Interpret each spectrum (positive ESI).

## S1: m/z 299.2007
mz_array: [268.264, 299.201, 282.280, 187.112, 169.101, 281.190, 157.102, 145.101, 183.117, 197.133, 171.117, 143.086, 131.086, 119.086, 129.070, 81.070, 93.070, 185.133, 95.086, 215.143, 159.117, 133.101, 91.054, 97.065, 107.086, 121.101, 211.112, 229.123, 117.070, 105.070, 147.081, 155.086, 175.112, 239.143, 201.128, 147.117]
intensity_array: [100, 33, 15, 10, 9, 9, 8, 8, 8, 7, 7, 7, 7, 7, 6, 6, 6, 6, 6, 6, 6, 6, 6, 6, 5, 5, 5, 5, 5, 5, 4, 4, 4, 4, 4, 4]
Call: The ion is C20H27O2+. Much of the strong signal is not assigned to this ion. RT = 551 s

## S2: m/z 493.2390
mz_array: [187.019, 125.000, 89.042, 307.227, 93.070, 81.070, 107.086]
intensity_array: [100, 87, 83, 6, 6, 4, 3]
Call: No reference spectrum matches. Formula candidates: C23H42O7PS+ (100% of fragment height). Fragments with one fitting formula: 93.070 C7H9+. RT = 528 s

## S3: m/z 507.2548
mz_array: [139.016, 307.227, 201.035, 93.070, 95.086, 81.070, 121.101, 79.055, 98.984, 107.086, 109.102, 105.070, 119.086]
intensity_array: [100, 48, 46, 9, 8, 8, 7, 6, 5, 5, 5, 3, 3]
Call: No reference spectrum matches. No formula scored well. Fragments with one fitting formula: 121.101 C9H13+, 95.086 C7H11+, 93.070 C7H9+, 81.070 C6H9+, 79.055 C6H7+. RT = 524 s

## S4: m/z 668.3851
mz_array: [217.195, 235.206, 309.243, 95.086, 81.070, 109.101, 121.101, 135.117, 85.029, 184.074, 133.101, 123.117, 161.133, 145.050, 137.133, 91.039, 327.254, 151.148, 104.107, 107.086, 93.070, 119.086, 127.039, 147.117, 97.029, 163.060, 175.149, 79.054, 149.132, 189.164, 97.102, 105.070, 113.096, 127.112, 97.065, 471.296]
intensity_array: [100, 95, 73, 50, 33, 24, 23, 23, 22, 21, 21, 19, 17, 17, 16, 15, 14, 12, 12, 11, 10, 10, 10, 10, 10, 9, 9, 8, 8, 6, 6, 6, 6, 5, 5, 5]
ion: ["C16H25+", "C16H27O+", "C19H33O3+", "C7H11+", "C6H9+", "C8H13+", "C9H13+", "C10H15+", "C4H5O2+", "C9H12O4+•", "C10H13+", "C9H15+", "C12H17+", "C6H9O4+", "C10H17+", "C3H7O3+", "C19H35O4+", "C11H19+", null, "C8H11+", "C7H9+", "C9H11+", "C6H7O3+", "C11H15+", "C5H5O2+", "C6H11O5+", "C13H19+", "C6H7+", "C11H17+", "C14H21+", "C7H13+", "C8H9+", "C7H13O+", "C8H15O+", "C6H9O+", "C25H43O8+"]
Call: Tentative composition C31H58NO14+. RT = 546 s

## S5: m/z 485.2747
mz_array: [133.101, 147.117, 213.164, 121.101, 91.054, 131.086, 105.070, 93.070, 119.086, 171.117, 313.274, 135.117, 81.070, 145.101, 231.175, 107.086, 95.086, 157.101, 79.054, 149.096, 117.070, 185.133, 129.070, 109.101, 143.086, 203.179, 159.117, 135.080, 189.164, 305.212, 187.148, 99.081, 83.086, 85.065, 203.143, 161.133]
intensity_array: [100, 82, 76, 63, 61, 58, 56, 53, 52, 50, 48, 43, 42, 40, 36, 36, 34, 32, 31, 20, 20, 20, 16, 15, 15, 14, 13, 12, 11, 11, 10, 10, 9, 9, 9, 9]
ion: ["C10H13+", "C11H15+", "C16H21+", "C9H13+", "C7H7+", "C10H11+", "C8H9+", "C7H9+", "C9H11+", "C13H15+", "C19H37O3+", "C10H15+", "C6H9+", "C11H13+", "C16H23O+", "C8H11+", "C7H11+", "C12H13+", "C6H7+", "C10H13O+", "C9H9+", "C14H17+", "C10H9+", "C8H13+", "C11H11+", "C15H23+", "C12H15+", "C9H11O+", "C14H21+", "C19H29O3+", "C14H19+", "C6H11O+", "C6H11+", "C5H9O+", "C14H19O+", "C12H17+"]
Call: A weak lead: MGMG 16:4, C25H40O9, [M+H]+. RT = 538 s

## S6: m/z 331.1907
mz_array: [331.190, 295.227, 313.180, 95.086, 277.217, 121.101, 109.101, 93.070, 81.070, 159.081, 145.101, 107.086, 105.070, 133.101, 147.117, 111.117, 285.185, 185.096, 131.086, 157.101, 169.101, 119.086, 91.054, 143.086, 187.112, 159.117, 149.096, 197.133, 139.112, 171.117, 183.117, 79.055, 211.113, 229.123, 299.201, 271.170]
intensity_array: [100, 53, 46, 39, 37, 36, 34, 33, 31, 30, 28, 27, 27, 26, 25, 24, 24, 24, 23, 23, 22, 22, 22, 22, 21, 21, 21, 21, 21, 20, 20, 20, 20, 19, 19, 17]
ion: ["C20H27O4+ (precursor)", null, "C20H25O3+ (loss of H2O)", "C7H11+", null, "C9H13+", "C8H13+", "C7H9+", "C6H9+", "C11H11O+", "C11H13+", "C8H11+", "C8H9+", "C10H13+", "C11H15+", "C8H15+", "C19H25O2+ (loss of CH2O2)", "C13H13O+", "C10H11+", "C12H13+", "C13H13+", "C9H11+", "C7H7+", "C11H11+", "C13H15O+", "C12H15+", "C10H13O+", "C15H17+", "C9H15O+", "C13H15+", "C14H15+", "C6H7+", null, "C15H17O2+", null, "C18H23O2+ (loss of C2H4O2)"]
Call: The ion is C20H27O4+. RT = 531 s

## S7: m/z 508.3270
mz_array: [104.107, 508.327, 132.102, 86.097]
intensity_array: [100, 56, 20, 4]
ion: ["C5H14NO+", "C28H46NO7+ (precursor)", "C6H14NO2+", null]
Call: [M+H]+ of C28H45NO7; probably CCC=CCC=CCC=CCC=CCC=CCC(=O)OCC(O)COC(OCC[N+](C)(C)C)C(=O)[O-] or a near isomer. RT = 554 s.
Chance of each structure for C28H45NO7 [M+H]+: 71% CCC=CCC=CCC=CCC=CCC=CCC(=O)OCC(O)COC(OCC[N+](C)(C)C)C(=O)[O-]; 29% none of these

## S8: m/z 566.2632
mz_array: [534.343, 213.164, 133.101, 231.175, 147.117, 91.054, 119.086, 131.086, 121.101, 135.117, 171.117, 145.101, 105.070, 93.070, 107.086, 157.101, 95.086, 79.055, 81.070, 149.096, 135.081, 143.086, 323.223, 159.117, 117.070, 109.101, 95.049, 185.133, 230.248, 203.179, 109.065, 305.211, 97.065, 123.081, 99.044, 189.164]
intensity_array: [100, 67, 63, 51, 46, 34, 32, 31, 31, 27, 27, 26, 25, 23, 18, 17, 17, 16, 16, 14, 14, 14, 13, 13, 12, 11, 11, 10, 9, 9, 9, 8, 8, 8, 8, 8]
ion: [null, "C16H21+", "C10H13+", "C16H23O+", "C11H15+", "C7H7+", "C9H11+", "C10H11+", "C9H13+", "C10H15+", "C13H15+", "C11H13+", "C8H9+", "C7H9+", "C8H11+", "C12H13+", "C7H11+", "C6H7+", "C6H9+", "C10H13O+", "C9H11O+", "C11H11+", "C19H31O4+", "C12H15+", "C9H9+", "C8H13+", "C6H7O+", "C14H17+", "C14H32NO+", "C15H23+", "C7H9O+", "C19H29O3+", "C6H9O+", "C8H11O+", "C5H7O2+", "C14H21+"]
Call: Tentative composition C25H44NO11S+. RT = 527 s

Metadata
Source given for the study: Ocean Environmental Samples
Acquired on: Q Exactive
Run details: method: Q Exactive
Project: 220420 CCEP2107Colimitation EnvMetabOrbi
Tags: Ocean
